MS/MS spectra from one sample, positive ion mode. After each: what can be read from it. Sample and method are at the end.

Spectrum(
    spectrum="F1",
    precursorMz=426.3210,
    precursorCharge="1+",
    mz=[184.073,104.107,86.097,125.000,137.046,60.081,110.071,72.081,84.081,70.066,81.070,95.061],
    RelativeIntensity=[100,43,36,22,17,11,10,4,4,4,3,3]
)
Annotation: Fragments with one fitting formula: 104.107 C5H14NO+, 86.097 C5H12N+, 60.081 C3H10N+. Possible markers: 104.107 (choline). No confident formula. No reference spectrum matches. It comes off at 3.5 min.

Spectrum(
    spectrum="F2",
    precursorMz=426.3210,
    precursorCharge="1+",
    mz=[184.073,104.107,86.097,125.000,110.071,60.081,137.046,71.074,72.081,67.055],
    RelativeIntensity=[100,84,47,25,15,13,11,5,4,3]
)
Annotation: Fragments with one fitting formula: 104.107 C5H14NO+, 86.097 C5H12N+, 60.081 C3H10N+. Possible markers: 104.107 (choline). No confident formula. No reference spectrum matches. It comes off at 3.5 min.

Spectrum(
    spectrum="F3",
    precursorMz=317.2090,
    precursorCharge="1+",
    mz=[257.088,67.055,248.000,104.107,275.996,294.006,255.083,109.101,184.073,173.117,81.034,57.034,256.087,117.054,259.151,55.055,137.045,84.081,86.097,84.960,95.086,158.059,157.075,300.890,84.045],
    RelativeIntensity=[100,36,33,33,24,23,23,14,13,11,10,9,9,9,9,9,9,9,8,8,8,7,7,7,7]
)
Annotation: Fragments with one fitting formula: 117.054 C5H9O3+, 109.101 C8H13+, 104.107 C5H14NO+, 95.086 C7H11+, 86.097 C5H12N+, 84.081 C5H10N+, 84.045 C4H6NO+, 67.055 C5H7+, 57.034 C3H5O+, 55.055 C4H7+. Possible markers: 104.107 (choline). No confident formula. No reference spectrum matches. It comes off at 3.5 min.

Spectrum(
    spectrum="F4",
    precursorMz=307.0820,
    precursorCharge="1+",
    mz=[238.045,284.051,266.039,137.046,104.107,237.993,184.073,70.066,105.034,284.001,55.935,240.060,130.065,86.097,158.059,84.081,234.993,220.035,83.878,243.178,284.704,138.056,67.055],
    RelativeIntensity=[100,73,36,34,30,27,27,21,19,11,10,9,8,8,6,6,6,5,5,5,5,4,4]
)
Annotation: Fragments with one fitting formula: 130.065 C9H8N+, 104.107 C5H14NO+, 86.097 C5H12N+, 84.081 C5H10N+, 70.066 C4H8N+. Possible markers: 104.107 (choline), 70.066 (proline immonium). No confident formula. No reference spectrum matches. It comes off at 3.5 min.

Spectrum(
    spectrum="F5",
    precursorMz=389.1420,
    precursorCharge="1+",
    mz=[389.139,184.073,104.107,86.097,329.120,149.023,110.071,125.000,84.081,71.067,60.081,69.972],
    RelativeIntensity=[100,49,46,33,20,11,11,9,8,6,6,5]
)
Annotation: Mass differences fit C2H4O2 to 329.120. Fragments with one fitting formula: 104.107 C5H14NO+, 86.097 C5H12N+, 84.081 C5H10N+, 60.081 C3H10N+. Possible markers: 104.107 (choline), 84.081 (lysine or pipecolate immonium). No confident formula. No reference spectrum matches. It comes off at 3.5 min.

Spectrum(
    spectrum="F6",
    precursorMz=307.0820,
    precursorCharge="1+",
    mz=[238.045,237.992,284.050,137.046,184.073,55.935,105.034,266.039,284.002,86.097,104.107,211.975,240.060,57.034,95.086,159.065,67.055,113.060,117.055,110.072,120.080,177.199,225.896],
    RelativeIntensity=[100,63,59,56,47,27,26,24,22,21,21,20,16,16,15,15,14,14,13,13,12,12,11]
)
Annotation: Fragments with one fitting formula: 117.055 C5H9O3+, 104.107 C5H14NO+, 95.086 C7H11+, 86.097 C5H12N+, 67.055 C5H7+, 57.034 C3H5O+. Possible markers: 104.107 (choline). No confident formula. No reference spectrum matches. It comes off at 3.5 min.

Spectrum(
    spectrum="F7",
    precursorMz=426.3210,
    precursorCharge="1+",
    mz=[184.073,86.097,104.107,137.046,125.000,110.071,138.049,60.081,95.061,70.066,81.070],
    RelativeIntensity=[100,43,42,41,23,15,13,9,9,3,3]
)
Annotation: Fragments with one fitting formula: 104.107 C5H14NO+, 95.061 C5H7N2+, 86.097 C5H12N+, 60.081 C3H10N+. Possible markers: 104.107 (choline). No confident formula. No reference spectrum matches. It comes off at 3.5 min.

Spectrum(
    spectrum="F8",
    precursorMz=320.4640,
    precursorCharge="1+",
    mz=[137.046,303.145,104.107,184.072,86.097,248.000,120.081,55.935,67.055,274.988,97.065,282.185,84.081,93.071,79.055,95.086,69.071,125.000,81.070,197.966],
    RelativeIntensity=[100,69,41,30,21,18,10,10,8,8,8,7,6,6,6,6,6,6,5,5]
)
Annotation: Fragments with one fitting formula: 104.107 C5H14NO+, 95.086 C7H11+, 93.071 C7H9+, 86.097 C5H12N+, 84.081 C5H10N+, 81.070 C6H9+, 79.055 C6H7+, 69.071 C5H9+, 67.055 C5H7+. Possible markers: 104.107 (choline). No confident formula. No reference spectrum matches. It comes off at 3.5 min.

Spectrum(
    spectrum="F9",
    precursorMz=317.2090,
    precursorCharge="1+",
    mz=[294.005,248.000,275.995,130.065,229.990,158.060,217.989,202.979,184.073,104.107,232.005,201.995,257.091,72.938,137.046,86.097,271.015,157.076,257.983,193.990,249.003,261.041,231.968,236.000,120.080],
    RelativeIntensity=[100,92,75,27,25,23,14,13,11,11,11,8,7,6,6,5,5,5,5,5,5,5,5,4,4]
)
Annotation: Ion formula probably C20H29O3+. This spectrum alone may not be enough to confirm it. Some main peaks are unassigned, so the spectrum may be mixed. It comes off at 3.5 min.

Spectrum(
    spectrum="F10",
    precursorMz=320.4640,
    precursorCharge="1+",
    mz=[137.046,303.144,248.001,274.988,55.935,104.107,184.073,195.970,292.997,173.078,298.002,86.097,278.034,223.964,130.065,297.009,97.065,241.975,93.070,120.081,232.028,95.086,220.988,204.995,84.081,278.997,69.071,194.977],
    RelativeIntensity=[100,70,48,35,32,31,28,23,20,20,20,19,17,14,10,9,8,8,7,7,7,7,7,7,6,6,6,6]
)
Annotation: Fragments with one fitting formula: 120.081 C8H10N+, 104.107 C5H14NO+, 95.086 C7H11+, 93.070 C7H9+, 86.097 C5H12N+, 84.081 C5H10N+, 69.071 C5H9+. Possible markers: 104.107 (choline). No confident formula. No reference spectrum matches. It comes off at 3.5 min.

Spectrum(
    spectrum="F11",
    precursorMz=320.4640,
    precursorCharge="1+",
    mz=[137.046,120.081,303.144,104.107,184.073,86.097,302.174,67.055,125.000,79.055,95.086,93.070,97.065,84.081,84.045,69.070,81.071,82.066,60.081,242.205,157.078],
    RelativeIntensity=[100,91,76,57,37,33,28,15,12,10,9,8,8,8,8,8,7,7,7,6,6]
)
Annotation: Fragments with one fitting formula: 120.081 C8H10N+, 104.107 C5H14NO+, 95.086 C7H11+, 93.070 C7H9+, 86.097 C5H12N+, 84.081 C5H10N+, 84.045 C4H6NO+, 82.066 C5H8N+, 81.071 C6H9+, 79.055 C6H7+, 69.070 C5H9+, 67.055 C5H7+, 60.081 C3H10N+. Possible markers: 120.081 (phenylalanine immonium), 104.107 (choline). No confident formula. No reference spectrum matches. It comes off at 3.5 min.

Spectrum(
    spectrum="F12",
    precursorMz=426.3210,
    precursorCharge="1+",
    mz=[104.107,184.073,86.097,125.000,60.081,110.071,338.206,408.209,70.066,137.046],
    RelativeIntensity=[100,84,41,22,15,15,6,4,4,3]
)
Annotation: Fragments with one fitting formula: 104.107 C5H14NO+, 86.097 C5H12N+, 60.081 C3H10N+. Possible markers: 104.107 (choline). No confident formula. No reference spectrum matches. It comes off at 3.5 min.

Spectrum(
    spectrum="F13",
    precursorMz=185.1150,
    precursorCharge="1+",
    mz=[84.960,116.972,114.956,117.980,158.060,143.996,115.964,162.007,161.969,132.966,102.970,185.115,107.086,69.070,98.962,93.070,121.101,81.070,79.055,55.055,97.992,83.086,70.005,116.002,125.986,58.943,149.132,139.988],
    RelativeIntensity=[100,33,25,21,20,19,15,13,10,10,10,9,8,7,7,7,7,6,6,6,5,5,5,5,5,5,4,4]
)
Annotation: Likely inorganic or metal-containing ion. A better scan would help confirm this. Estimated probability 0.78. It comes off at 3.5 min.

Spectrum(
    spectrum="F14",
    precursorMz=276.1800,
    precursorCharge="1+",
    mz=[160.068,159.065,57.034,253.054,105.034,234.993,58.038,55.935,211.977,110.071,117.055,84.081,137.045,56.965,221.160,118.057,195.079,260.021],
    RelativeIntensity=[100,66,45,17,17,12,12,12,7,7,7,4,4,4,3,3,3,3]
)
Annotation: The ion is C13H26NO5+. A better scan would help confirm this. Some main peaks are unassigned, so the spectrum may be mixed. It comes off at 3.5 min.

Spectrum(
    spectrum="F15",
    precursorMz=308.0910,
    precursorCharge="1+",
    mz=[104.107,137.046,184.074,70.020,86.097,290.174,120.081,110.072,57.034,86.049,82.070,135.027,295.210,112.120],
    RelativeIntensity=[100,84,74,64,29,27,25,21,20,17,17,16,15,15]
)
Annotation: Fragments with one fitting formula: 120.081 C8H10N+, 104.107 C5H14NO+, 86.097 C5H12N+, 57.034 C3H5O+. Possible markers: 120.081 (phenylalanine immonium), 104.107 (choline). No confident formula. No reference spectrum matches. It comes off at 3.5 min.

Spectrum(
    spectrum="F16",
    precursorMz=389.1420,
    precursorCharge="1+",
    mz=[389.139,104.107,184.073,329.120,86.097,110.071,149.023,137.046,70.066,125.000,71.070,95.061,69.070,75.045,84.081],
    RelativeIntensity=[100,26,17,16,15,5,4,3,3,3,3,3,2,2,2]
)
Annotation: Mass differences fit C2H4O2 to 329.120. Fragments with one fitting formula: 104.107 C5H14NO+, 95.061 C5H7N2+, 86.097 C5H12N+, 84.081 C5H10N+, 75.045 C3H7O2+, 70.066 C4H8N+, 69.070 C5H9+. Possible markers: 104.107 (choline). No confident formula. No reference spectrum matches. It comes off at 3.5 min.

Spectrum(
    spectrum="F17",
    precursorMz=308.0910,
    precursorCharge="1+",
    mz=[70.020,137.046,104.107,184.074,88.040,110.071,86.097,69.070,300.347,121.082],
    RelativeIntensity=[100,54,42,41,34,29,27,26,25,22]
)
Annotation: Fragments with one fitting formula: 104.107 C5H14NO+, 88.040 C3H6NO2+, 86.097 C5H12N+, 69.070 C5H9+. Possible markers: 104.107 (choline). No confident formula. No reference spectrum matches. It comes off at 3.5 min.

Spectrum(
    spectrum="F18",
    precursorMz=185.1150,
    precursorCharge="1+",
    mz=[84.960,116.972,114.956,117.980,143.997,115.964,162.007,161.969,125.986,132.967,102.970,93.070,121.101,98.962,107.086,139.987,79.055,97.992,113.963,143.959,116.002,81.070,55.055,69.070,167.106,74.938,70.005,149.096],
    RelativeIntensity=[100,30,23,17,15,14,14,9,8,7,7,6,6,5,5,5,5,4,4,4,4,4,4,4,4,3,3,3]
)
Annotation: Likely inorganic or metal-containing ion. A better scan would help confirm this. Estimated probability 0.78. It comes off at 3.5 min.

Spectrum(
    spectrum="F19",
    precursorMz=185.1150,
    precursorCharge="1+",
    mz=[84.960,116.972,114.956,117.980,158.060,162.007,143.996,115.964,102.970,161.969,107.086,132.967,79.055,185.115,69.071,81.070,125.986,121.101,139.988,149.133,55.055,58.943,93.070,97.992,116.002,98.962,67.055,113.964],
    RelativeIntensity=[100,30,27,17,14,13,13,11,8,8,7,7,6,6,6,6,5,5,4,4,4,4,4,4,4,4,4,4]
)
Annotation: Likely inorganic or metal-containing ion. A better scan would help confirm this. Estimated probability 0.78. It comes off at 3.5 min.

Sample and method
Sample origin: Papio
Mass spectrometer: Q Exactive
Preparation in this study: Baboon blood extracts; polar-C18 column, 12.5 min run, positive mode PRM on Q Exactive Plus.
Material: blood
Method: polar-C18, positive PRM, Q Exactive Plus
Study: Massive UTEP BB Pos PRM 04192019
